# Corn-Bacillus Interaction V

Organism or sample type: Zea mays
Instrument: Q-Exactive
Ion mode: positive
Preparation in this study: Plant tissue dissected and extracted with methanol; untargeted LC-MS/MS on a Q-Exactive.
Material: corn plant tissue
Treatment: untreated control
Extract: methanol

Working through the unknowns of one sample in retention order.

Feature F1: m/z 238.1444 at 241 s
178.123|100 [C11H16NO+ (C2H4O2 lost)] 238.144|85 [precursor] 179.126|14 136.112|4 [C9H14N+ (C4H6O3 lost)] 109.065|4
137.096|4
What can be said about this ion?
Ion C13H20NO3+, likely [M+H]+ of C13H19NO3; structure open. (p = 0.77)

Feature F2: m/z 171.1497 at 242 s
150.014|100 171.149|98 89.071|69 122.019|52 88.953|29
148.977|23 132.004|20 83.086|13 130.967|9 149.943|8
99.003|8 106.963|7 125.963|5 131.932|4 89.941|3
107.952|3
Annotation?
Tentative composition C9H19N2O+. The call may need more than this one scan. Some main peaks are unassigned, so the spectrum may be mixed.

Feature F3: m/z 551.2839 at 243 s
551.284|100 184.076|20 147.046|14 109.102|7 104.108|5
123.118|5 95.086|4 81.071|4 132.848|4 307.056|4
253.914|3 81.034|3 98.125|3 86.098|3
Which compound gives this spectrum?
Low-mass fragments fit 104.108 C5H14NO+, 81.071 C6H9+, 81.034 C5H5O+. Possible markers: 104.108 (choline).

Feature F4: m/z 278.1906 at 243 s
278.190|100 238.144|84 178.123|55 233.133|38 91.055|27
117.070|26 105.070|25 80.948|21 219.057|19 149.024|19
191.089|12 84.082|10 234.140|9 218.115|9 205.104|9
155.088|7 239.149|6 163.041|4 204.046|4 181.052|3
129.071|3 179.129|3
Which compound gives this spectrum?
The ion is C20H24N+.

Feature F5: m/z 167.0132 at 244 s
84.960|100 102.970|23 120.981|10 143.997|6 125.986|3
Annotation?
Likely inorganic or metal-containing ion. (p = 0.80)

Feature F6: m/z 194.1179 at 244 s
194.118|100 [precursor] 135.044|50 [C8H7O2+ (C3H9N lost)] 113.964|16 178.050|9 131.974|8
150.055|7 [C8H8NO2+ (C3H8 lost)] 136.048|5 166.050|4 107.049|4 [C7H7O+ (C4H9NO lost)] 89.060|2
Which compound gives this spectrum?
Ion C11H16NO2+, likely [M+H]+ of C11H15NO2; structure open. (p = 0.74)

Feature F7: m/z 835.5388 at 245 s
575.504|100 [C37H67O4+] 576.507|50 95.086|37 [C7H11+] 81.071|32 [C6H9+] 109.102|16
83.086|15 [C6H11+] 577.522|7 [C37H69O4+] 85.102|7 [C6H13+] 93.071|6 [C7H9+] 147.045|6
97.102|5 [C7H13+] 123.118|5 447.354|5 313.276|4 239.240|4
105.071|4 669.861|4 650.134|4 389.193|3
What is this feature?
Ion C43H80O13P+, likely [M+H]+ of C43H79O13P; structure open. Likely class: Glycerophospholipids. A better scan would help confirm this. (p = 0.79)

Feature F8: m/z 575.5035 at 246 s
575.505|100 [precursor] 95.086|77 [C7H11+] 81.070|67 [C6H9+] 109.101|32 [C8H13+] 177.055|30 [C10H9O3+]
123.117|28 [C9H15+] 83.086|27 [C6H11+] 145.030|19 85.102|18 [C6H13+] 147.045|16
93.071|14 [C7H9+] 97.102|10 [C7H13+] 447.352|9 239.241|7 133.102|7 [C10H13+]
79.055|7 [C6H7+] 121.103|6 119.087|6 149.134|5 102.092|5
137.134|5 96.089|5 105.070|5 [C8H9+] 89.060|5 135.118|5
117.034|5 [C8H5O+] 500.871|5 448.355|4
What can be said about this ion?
Ion C37H67O4+, likely [M+H-H2O]+ of C37H68O5; structure open. Likely class: Glycerolipids. A better scan would help confirm this. (p = 0.88)

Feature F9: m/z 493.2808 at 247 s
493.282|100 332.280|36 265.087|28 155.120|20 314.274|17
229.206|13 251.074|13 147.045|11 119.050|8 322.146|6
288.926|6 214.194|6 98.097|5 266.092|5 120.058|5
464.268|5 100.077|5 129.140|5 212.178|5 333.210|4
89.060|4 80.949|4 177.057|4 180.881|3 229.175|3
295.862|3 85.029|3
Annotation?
The ion is C28H37N4O4+. A better scan would help confirm this.

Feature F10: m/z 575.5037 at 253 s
575.505|100 [precursor] 81.070|92 [C6H9+] 505.335|92 95.086|89 [C7H11+] 109.101|60 [C8H13+]
83.087|37 [C6H11+] 123.118|30 85.102|25 [C6H13+] 93.071|20 [C7H9+] 177.057|11
447.354|11 97.102|11 [C7H13+] 91.055|10 [C7H7+] 79.055|8 [C6H7+] 137.135|6
121.102|6 [C9H13+] 135.118|6 455.541|5 532.135|5 133.102|5 [C10H13+]
152.854|5 433.682|5 471.921|5 328.376|5 309.025|4
202.110|4 89.061|4 115.012|4
Which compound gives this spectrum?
Tentative composition C37H67O4+. The call may need more than this one scan. (p = 0.77)

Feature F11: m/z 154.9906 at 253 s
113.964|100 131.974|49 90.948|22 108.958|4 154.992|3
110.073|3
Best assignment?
Likely inorganic or metal-containing ion. (p = 0.80)

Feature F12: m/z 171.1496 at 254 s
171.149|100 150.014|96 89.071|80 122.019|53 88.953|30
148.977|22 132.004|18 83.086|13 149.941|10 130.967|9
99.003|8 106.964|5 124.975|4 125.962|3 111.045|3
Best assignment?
Tentative composition C9H19N2O+. The call may need more than this one scan. Some main peaks are unassigned, so the spectrum may be mixed.

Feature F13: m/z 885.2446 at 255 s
885.246|100 [precursor] 343.080|74 177.057|52 91.925|7 109.029|7 [C6H5O2+]
344.086|7 132.062|7 145.030|7 199.039|6 [C12H7O3+] 414.324|6
109.102|5 [C8H13+] 83.086|5 [C6H11+] 120.120|5
Identity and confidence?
[M+Na]+ of C40H46O21; a weak lead is COc1cc(C=CC(=O)OCC2OC(COC(C)=O)(OC3OC(COC(C)=O)C(O)C(OC(C)=O)C3OC(C)=O)C(OC(=O)C=Cc3ccc(O)c(OC)c3)C2O)ccc1O or something close to it. Likely class: Carboxylic acids and derivatives. (p = 0.52).
Structure candidates for C40H46O21 [M+Na]+, most likely first: COc1cc(C=CC(=O)OCC2OC(COC(C)=O)(OC3OC(COC(C)=O)C(OC(C)=O)C(O)C3OC(C)=O)C(OC(=O)C=Cc3ccc(O)c(OC)c3)C2O)ccc1O (30%) | COc1cc(C=CC(=O)OCC2OC(COC(C)=O)(OC3OC(COC(C)=O)C(O)C(OC(C)=O)C3OC(C)=O)C(OC(=O)C=Cc3ccc(O)c(OC)c3)C2O)ccc1O (19%) | COc1cc(C=CC(=O)OCC2OC(COC(C)=O)(OC3OC(COC(C)=O)C(OC(C)=O)C(OC(C)=O)C3O)C(OC(=O)C=Cc3ccc(O)c(OC)c3)C2O)ccc1O (12%) | COc1cc(C=CC(=O)OCC2OC(CO)(OC3OC(COC(C)=O)C(OC(C)=O)C(OC(C)=O)C3OC(C)=O)C(OC(=O)C=Cc3ccc(O)c(OC)c3)C2O)ccc1O (6%) | none of these (33%)

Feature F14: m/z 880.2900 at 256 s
177.055|100 [C10H9O3+] 109.029|19 [C6H5O2+] 145.030|17 169.050|16 [C8H9O4+] 178.061|12
127.039|11 [C6H7O3+] 345.097|7 [C18H17O7+] 303.091|6 [C9H19O11+] 285.078|4
What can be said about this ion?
[M+NH4]+ of C40H46O21; a weak lead is COc1cc(C=CC(=O)OCC2OC(COC(C)=O)(OC3OC(COC(C)=O)C(O)C(OC(C)=O)C3OC(C)=O)C(OC(=O)C=Cc3ccc(O)c(OC)c3)C2O)ccc1O or something close to it. Likely class: Carboxylic acids and derivatives. (p = 0.53).
Structure candidates for C40H46O21 [M+NH4]+, most likely first: COc1cc(C=CC(=O)OCC2OC(COC(C)=O)(OC3OC(COC(C)=O)C(OC(C)=O)C(O)C3OC(C)=O)C(OC(=O)C=Cc3ccc(O)c(OC)c3)C2O)ccc1O (30%) | COc1cc(C=CC(=O)OCC2OC(COC(C)=O)(OC3OC(COC(C)=O)C(O)C(OC(C)=O)C3OC(C)=O)C(OC(=O)C=Cc3ccc(O)c(OC)c3)C2O)ccc1O (19%) | COc1cc(C=CC(=O)OCC2OC(COC(C)=O)(OC3OC(COC(C)=O)C(OC(C)=O)C(OC(C)=O)C3O)C(OC(=O)C=Cc3ccc(O)c(OC)c3)C2O)ccc1O (9%) | none of these (42%)

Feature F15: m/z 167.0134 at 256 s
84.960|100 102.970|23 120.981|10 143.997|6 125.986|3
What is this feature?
Likely inorganic or metal-containing ion. (p = 0.80)

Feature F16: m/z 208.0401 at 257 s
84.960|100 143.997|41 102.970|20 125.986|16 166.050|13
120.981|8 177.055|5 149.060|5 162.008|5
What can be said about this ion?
Reads as calcium adduct ion (CaC7H10N3O2+). (p = 0.80)

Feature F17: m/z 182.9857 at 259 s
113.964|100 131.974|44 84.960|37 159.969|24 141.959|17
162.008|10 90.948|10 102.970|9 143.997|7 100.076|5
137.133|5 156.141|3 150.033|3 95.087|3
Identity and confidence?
Likely inorganic or metal-containing ion. (p = 0.80)

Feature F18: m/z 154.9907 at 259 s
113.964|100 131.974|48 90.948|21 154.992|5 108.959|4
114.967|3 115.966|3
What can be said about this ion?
Likely inorganic or metal-containing ion. (p = 0.80)

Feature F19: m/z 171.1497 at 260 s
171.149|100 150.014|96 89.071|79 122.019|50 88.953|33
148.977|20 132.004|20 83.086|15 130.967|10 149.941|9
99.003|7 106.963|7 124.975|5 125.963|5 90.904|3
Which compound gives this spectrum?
Tentative composition C9H19N2O+. The call may need more than this one scan. Some main peaks are unassigned, so the spectrum may be mixed.
